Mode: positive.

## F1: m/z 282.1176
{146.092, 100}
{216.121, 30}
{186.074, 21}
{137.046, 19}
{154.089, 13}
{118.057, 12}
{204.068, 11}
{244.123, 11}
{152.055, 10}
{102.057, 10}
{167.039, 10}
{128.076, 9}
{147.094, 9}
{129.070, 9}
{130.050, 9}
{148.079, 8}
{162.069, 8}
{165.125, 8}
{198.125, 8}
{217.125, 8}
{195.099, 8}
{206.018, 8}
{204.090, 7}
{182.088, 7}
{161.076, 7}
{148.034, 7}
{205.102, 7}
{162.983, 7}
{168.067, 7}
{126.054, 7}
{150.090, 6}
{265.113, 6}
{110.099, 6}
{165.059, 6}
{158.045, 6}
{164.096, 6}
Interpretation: Fragments with one fitting formula: 146.092 C5H12N3O2+, 130.050 C5H8NO3+, 129.070 C10H9+. No formula scored well. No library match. It comes off at 0.3 min.

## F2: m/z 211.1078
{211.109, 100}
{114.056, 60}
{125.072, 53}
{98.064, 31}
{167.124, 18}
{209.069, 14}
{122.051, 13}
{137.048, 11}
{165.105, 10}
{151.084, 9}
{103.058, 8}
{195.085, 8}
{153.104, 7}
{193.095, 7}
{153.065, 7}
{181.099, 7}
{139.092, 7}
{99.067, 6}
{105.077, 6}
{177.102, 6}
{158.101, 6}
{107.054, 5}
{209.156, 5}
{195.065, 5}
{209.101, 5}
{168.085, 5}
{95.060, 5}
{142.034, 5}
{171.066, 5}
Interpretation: Precursor loses CH2O to 181.099. Best ion formula, uncertain: C10H15N2O3+. It comes off at 0.5 min.

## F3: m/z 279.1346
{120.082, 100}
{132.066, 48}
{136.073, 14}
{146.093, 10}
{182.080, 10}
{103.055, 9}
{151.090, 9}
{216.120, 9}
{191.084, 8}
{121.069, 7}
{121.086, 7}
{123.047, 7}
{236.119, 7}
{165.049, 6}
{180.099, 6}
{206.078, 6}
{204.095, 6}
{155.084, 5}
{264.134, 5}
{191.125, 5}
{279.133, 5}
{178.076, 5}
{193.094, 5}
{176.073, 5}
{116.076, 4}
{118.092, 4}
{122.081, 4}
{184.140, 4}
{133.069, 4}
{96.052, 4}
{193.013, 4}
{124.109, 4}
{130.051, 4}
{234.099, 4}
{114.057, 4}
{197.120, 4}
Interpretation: Best ion formula, uncertain: C14H19N2O4+. This scan alone may not settle the call. Much of the strong signal is not assigned to this ion. It comes off at 0.5 min.

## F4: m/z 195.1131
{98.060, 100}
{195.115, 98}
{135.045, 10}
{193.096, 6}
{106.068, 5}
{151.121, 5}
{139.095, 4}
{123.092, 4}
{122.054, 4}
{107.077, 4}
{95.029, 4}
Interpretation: Possibly a dimer of the ion at 98.060. Candidate ion formulas, none certain: C10H15N2O2+, score 0.57. Top candidate: [M+H]+ of C10H14N2O2. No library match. It comes off at 1.0 min.

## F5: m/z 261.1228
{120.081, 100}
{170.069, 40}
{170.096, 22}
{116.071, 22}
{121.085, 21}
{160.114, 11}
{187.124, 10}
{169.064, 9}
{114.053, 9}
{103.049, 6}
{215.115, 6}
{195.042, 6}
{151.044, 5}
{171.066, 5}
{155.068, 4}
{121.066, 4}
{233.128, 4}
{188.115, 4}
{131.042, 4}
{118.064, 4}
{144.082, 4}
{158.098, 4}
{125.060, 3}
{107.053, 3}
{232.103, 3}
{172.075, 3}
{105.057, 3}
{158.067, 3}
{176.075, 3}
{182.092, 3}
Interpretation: Tentatively cyclo(Phe-4-Hyp), O=C1C(Cc2ccccc2)N=C(O)C2CC(O)CN12 (C14H16N2O3, [M+H]+). Likely class: Carboxylic acids and derivatives. It comes off at 2.5 min.
Structure candidates for C14H16N2O3 [M+H]+, most likely first: cyclo(Phe-4-Hyp), O=C1C(Cc2ccccc2)N=C(O)C2CC(O)CN12 50% | cyclo(-L-Phe-D-6-Hyp), O=C1C(Cc2ccccc2)N=C(O)C2(O)CCCN12 12% | 3S-hydroxylcyclo(S-Pro-S-Phe), O=C1NC(Cc2ccccc2)C(=O)N2C(O)CCC12 7% | O=C1NC(Cc2ccccc2)C(=O)N2CCC(O)C12 4% | not listed 27%

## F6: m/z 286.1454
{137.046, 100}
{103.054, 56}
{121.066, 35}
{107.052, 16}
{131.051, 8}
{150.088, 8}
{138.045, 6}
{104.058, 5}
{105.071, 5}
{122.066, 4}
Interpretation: Best ion formula, uncertain: C17H20NO3+. This scan alone may not settle the call. It comes off at 2.8 min.

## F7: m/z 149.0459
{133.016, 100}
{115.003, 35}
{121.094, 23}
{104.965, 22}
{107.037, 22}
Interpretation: Precursor loses C2H2O to 107.037. No formula scored well. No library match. It comes off at 3.1 min.

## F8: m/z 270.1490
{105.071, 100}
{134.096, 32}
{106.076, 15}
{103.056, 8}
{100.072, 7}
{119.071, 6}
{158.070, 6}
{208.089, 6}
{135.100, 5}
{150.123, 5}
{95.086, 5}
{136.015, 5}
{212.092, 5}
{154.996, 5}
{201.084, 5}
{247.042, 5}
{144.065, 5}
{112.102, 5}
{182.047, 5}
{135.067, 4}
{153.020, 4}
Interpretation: C17H20NO2+; most likely C17H19NO2 as [M+H]+. No structure assigned. It comes off at 3.4 min.

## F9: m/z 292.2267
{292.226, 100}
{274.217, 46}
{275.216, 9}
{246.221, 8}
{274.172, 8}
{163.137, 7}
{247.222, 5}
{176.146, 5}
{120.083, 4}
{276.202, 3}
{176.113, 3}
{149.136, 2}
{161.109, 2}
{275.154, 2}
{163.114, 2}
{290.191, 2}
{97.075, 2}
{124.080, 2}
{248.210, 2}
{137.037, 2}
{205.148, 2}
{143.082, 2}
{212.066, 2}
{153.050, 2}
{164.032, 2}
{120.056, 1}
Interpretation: Precursor loses H2O to 274.217, CH2O2 to 246.221. C18H30NO2+; most likely C18H29NO2 as [M+H]+. No structure assigned. This scan alone may not settle the call. It comes off at 4.0 min.

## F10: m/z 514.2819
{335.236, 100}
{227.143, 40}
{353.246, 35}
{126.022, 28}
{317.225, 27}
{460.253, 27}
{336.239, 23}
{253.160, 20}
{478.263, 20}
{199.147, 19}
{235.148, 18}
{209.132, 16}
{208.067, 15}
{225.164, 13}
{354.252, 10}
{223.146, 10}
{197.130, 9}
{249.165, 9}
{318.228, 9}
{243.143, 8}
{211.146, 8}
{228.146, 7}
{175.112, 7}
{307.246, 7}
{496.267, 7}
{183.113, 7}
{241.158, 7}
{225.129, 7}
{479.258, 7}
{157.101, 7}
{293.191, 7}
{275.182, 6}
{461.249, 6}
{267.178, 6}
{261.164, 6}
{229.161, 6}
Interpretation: Precursor loses 2 H2O to 478.263, 3 H2O to 460.253. Tentatively 7-oxo-taurodeoxycholate, CC(CCC(=O)NCCS(=O)(=O)O)C1CCC2C3C(=O)CC4CC(O)CCC4(C)C3CC(O)C12C (C26H43NO7S, [M+H]+). Likely class: Steroids and steroid derivatives. It comes off at 4.0 min.
Structure candidates for C26H43NO7S [M+H]+, most likely first: 7-oxo-taurodeoxycholate, CC(CCC(=O)NCCS(=O)(=O)O)C1CCC2C3C(=O)CC4CC(O)CCC4(C)C3CC(O)C12C 52% | not listed 48%

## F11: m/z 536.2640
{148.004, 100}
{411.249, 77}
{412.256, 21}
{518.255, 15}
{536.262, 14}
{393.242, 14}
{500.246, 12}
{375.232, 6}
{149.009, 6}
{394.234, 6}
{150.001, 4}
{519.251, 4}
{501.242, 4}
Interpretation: Precursor loses H2O to 518.255, 2 H2O to 500.246. [M+Na]+ of C26H43NO7S; a weak lead is CC(CCC(=O)NCCS(=O)(=O)O)C1CCC2C3C(O)CC4CC(O)CCC4(C)C3CC(=O)C12C or something close to it. Likely class: Steroids and steroid derivatives. It comes off at 4.0 min.

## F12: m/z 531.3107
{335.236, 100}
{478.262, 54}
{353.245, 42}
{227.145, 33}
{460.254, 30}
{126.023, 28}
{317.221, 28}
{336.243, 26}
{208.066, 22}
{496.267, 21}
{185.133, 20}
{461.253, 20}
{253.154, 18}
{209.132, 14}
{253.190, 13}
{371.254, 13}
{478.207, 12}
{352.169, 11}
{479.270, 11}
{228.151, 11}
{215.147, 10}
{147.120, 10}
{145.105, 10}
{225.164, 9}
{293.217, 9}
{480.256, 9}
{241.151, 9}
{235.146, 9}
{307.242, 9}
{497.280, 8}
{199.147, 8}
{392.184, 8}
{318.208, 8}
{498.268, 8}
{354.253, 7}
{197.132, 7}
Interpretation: C26H47N2O7S+; most likely C26H43NO7S as [M+NH4]+. No structure assigned. Likely class: Steroids and steroid derivatives. It comes off at 4.0 min.
Structure candidates for C26H43NO7S [M+NH4]+, most likely first: 7-oxo-taurodeoxycholate, CC(CCC(=O)NCCS(=O)(=O)O)C1CCC2C3C(=O)CC4CC(O)CCC4(C)C3CC(O)C12C 48% | not listed 52%

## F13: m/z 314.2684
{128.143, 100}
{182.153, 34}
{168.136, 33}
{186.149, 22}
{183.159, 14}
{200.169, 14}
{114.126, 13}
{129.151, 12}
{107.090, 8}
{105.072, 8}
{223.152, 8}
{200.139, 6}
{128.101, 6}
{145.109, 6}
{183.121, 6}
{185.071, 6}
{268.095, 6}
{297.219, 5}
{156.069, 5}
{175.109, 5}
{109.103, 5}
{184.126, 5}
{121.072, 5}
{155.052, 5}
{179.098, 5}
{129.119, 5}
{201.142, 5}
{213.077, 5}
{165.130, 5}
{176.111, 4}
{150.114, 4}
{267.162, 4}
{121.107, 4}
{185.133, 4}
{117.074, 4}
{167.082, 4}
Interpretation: C18H36NO3+; most likely C18H35NO3 as [M+H]+. No structure assigned. It comes off at 4.4 min.

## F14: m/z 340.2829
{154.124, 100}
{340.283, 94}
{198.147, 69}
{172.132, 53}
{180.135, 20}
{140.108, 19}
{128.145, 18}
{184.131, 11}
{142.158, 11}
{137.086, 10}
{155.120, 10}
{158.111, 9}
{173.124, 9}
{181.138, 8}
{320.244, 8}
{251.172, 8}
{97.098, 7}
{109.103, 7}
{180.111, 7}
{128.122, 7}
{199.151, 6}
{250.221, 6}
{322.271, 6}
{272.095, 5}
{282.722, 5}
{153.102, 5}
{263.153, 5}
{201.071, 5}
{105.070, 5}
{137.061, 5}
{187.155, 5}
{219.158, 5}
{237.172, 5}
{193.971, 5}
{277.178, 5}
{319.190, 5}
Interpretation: Composition C20H38NO3+; not identified further. This scan alone may not settle the call. It comes off at 4.4 min.

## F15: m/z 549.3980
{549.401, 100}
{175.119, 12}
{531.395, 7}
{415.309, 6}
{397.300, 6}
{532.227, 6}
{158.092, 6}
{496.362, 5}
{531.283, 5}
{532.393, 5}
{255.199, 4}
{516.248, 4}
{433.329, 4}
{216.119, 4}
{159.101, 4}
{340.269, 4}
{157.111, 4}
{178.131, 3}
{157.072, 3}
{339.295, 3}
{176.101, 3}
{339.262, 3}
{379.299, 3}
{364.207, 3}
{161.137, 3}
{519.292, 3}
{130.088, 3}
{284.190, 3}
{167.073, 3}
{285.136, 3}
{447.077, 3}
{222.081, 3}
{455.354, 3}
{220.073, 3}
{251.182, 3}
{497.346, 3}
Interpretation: Likely Arg-UDCA, CC(CCC(=O)NC(CCCNC(=N)N)C(=O)O)C1CCC2C3C(O)CC4CC(O)CCC4(C)C3CCC12C or a close isomer (C30H52N4O5, [M+H]+). This scan alone may not settle the call. It comes off at 4.4 min.
Structure candidates for C30H52N4O5 [M+H]+, most likely first: Arg-UDCA, CC(CCC(=O)NC(CCCNC(=N)N)C(=O)O)C1CCC2C3C(O)CC4CC(O)CCC4(C)C3CCC12C 36% | Arg-DCA, CC(CCC(=O)NC(CCCNC(=N)N)C(=O)O)C1CCC2C3CCC4CC(O)CCC4(C)C3CC(O)C12C 5% | not listed 59%

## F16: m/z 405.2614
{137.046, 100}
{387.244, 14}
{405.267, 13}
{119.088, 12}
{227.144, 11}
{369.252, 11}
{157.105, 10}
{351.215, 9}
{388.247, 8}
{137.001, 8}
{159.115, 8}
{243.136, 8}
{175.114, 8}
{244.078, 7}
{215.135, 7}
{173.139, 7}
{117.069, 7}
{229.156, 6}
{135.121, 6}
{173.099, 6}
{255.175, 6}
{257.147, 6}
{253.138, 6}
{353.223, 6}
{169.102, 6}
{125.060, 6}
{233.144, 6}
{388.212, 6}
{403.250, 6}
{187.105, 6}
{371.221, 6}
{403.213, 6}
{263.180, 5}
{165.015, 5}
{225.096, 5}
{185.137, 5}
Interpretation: Best ion formula, uncertain: C24H37O5+. This scan alone may not settle the call. It comes off at 4.6 min.

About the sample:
Source given for the study: animalia
MS platform: maXis
Preparation in this study: Bile extracts, positive mode LC-MS/MS on a Bruker maXis instrument.
Sample: material: intestine; method: positive mode LC-MS/MS, maXis
Dataset: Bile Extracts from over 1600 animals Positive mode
